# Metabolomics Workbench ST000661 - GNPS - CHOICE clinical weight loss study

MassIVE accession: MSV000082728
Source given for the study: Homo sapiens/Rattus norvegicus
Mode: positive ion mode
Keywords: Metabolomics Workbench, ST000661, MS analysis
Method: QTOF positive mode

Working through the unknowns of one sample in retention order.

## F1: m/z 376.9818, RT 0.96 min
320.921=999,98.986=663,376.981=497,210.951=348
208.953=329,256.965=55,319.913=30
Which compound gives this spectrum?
Likely inorganic or metal-containing ion.

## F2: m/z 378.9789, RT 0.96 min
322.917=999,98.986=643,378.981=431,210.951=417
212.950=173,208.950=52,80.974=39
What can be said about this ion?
Likely inorganic or metal-containing ion.

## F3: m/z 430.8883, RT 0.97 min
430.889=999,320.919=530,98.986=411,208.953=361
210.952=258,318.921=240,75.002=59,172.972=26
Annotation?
Likely inorganic or metal-containing ion.

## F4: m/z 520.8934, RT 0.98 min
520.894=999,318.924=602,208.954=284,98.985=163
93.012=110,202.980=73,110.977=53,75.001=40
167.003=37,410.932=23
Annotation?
Likely inorganic or metal-containing ion.

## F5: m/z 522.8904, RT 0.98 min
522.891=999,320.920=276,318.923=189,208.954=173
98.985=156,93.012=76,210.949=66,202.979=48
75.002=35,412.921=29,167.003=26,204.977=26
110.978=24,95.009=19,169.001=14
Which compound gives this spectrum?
Likely inorganic or metal-containing ion.

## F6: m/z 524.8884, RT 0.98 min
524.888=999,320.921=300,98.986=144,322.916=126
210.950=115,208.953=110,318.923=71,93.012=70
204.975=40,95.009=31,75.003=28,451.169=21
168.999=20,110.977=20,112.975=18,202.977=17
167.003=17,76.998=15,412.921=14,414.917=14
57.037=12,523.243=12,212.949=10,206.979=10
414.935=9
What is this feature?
Likely inorganic or metal-containing ion.

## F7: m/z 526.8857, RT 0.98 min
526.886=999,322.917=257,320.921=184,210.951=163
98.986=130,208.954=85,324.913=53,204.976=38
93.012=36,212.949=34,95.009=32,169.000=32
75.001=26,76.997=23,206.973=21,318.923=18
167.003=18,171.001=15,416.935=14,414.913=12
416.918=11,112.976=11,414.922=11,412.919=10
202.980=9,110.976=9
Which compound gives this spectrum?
Likely inorganic or metal-containing ion.

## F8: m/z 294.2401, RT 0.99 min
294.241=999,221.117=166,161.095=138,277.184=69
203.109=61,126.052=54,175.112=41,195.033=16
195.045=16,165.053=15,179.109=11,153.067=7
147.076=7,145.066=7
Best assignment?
Composition C16H33NNaO2+; not identified further. This ion alone may not settle the call.

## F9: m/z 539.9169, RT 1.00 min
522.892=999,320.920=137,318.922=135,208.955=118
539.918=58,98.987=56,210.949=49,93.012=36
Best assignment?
Likely inorganic or metal-containing ion.

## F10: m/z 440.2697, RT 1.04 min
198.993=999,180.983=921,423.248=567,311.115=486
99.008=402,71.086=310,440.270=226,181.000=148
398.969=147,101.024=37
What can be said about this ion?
Small ions: 99.008 C4H3O3+, 71.086 C5H11+.

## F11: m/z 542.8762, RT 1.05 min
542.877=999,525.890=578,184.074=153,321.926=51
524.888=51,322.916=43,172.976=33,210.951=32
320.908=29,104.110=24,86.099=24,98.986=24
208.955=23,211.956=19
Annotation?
Likely inorganic or metal-containing ion.

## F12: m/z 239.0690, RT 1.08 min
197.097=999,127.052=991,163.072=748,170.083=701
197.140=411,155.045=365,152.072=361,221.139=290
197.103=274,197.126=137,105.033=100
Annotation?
Small ions: 152.072 C8H10NO2+.

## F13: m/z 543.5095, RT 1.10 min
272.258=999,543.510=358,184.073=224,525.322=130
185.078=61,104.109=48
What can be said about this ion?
Ion formula probably C32H67N2O4+.
Annotated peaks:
272.258 = C16H34NO2+
543.510 = precursor

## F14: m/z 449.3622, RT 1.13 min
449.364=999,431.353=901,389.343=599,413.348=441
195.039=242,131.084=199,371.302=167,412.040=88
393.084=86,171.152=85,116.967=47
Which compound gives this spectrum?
Ion formula probably C28H49O4+.
Annotated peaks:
389.343 = C26H45O2+ (loss of C2H4O2)
431.353 = C28H47O3+ (loss of H2O)
449.364 = precursor

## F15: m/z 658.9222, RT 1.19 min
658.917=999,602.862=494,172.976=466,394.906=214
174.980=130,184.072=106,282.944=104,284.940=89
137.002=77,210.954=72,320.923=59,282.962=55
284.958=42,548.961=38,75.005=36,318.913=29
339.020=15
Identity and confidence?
Likely inorganic or metal-containing ion.

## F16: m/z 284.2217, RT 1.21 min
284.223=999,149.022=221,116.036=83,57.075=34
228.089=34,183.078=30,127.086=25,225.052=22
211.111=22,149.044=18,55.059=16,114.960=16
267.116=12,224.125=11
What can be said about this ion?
Ion formula probably C16H30NO3+. This ion alone may not settle the call.

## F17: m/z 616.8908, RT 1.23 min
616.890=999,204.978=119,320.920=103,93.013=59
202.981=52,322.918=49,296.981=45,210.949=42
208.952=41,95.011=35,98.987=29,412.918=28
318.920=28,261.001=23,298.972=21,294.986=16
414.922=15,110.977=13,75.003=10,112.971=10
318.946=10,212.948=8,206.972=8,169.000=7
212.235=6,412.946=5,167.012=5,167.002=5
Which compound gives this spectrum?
Likely inorganic or metal-containing ion.

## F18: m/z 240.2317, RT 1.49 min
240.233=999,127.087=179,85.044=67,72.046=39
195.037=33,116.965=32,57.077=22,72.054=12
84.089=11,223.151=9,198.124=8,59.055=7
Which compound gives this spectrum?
Ion formula probably C15H30NO+. This ion alone may not settle the call.

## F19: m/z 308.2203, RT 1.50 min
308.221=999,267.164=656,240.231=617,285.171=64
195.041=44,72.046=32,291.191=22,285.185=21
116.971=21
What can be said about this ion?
Ion formula probably C16H31NNaO3+. This ion alone may not settle the call.
